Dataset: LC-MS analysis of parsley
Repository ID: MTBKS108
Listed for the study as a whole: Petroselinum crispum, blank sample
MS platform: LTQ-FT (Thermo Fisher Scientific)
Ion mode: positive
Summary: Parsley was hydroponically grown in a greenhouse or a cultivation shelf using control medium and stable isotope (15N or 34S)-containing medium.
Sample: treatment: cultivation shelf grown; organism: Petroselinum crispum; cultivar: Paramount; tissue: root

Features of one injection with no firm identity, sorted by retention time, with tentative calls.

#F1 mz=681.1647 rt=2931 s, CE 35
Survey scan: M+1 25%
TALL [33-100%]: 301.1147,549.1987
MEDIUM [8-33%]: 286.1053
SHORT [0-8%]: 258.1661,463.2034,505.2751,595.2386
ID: Tentative composition C30H33O18+. A better scan would help confirm this.

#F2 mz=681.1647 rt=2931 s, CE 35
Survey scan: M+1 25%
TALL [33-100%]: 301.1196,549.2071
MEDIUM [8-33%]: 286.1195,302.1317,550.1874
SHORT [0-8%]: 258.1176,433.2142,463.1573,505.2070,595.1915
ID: Tentative composition C30H33O18+. A better scan would help confirm this.

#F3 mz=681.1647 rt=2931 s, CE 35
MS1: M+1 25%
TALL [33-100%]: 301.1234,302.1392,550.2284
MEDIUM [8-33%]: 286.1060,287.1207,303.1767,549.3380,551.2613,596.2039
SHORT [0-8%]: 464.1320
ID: Tentative composition C30H33O18+. A better scan would help confirm this. Some main peaks are unassigned, so the spectrum may be mixed.

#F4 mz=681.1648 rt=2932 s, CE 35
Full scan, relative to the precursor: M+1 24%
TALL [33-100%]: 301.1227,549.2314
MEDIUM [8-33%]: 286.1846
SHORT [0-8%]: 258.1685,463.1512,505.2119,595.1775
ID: Tentative composition C30H33O18+. A better scan would help confirm this.
Candidates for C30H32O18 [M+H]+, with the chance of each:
Chrysoeriol 7-O-(6''-malonyl-apiosyl-glucoside), COc1cc(-c2cc(=O)c3c(O)cc(OC4OC(COC(=O)CC(=O)O)C(O)C(O)C4OC4OCC(O)(CO)C4O)cc3o2)ccc1O 0.25
other 0.75

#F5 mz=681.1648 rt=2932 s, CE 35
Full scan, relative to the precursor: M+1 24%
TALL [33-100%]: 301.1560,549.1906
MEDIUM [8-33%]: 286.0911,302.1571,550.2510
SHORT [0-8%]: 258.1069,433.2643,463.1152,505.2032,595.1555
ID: Tentative composition C30H33O18+. A better scan would help confirm this.

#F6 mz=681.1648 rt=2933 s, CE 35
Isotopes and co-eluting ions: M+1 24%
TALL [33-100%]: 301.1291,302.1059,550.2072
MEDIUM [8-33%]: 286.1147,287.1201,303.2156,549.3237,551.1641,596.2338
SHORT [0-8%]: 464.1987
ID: Tentative composition C30H33O18+. A better scan would help confirm this. Some main peaks are unassigned, so the spectrum may be mixed.

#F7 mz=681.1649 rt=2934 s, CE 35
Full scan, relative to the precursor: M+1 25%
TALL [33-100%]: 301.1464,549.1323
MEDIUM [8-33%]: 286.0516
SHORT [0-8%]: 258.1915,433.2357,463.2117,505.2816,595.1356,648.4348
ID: Tentative composition C30H33O18+. A better scan would help confirm this.

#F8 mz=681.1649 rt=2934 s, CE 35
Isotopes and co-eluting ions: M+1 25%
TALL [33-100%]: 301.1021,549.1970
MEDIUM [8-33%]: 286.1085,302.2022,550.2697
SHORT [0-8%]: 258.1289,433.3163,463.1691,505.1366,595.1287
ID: Tentative composition C30H33O18+. A better scan would help confirm this.
Candidates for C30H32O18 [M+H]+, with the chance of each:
Chrysoeriol 7-O-(6''-malonyl-apiosyl-glucoside), COc1cc(-c2cc(=O)c3c(O)cc(OC4OC(COC(=O)CC(=O)O)C(O)C(O)C4OC4OCC(O)(CO)C4O)cc3o2)ccc1O 0.25
other 0.75

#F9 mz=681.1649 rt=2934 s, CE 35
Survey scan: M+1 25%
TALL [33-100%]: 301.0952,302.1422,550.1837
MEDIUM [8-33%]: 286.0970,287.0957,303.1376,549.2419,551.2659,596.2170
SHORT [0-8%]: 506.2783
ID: Tentative composition C30H33O18+. A better scan would help confirm this. Some main peaks are unassigned, so the spectrum may be mixed.

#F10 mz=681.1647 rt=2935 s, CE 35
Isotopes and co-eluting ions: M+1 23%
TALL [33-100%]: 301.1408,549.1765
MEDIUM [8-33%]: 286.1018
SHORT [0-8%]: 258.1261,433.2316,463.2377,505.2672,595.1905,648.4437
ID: Tentative composition C30H33O18+. A better scan would help confirm this.

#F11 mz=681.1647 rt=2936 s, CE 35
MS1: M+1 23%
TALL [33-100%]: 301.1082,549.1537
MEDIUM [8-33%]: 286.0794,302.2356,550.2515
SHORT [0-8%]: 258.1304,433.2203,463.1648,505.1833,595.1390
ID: Tentative composition C30H33O18+. A better scan would help confirm this.
Candidates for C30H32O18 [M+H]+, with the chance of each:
Chrysoeriol 7-O-(6''-malonyl-apiosyl-glucoside), COc1cc(-c2cc(=O)c3c(O)cc(OC4OC(COC(=O)CC(=O)O)C(O)C(O)C4OC4OCC(O)(CO)C4O)cc3o2)ccc1O 0.25
other 0.75

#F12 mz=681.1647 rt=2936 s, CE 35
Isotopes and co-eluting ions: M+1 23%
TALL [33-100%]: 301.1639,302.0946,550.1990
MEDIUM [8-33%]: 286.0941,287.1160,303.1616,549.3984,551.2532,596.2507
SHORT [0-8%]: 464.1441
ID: Tentative composition C30H33O18+. A better scan would help confirm this.
Candidates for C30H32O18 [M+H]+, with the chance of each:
Chrysoeriol 7-O-(6''-malonyl-apiosyl-glucoside), COc1cc(-c2cc(=O)c3c(O)cc(OC4OC(COC(=O)CC(=O)O)C(O)C(O)C4OC4OCC(O)(CO)C4O)cc3o2)ccc1O 0.25
other 0.75

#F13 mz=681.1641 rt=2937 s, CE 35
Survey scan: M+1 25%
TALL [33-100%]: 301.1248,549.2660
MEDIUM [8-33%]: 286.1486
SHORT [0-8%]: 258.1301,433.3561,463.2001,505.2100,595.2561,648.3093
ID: Tentative composition C30H33O18+. A better scan would help confirm this.

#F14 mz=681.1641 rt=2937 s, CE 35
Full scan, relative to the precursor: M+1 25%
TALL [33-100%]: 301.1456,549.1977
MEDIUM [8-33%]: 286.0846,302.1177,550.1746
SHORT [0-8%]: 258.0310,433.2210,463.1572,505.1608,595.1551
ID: Tentative composition C30H33O18+. A better scan would help confirm this.

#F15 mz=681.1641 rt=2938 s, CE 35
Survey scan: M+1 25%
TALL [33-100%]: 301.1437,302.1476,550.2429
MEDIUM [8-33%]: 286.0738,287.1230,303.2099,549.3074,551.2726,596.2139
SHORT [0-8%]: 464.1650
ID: Tentative composition C30H33O18+. A better scan would help confirm this. Some main peaks are unassigned, so the spectrum may be mixed.
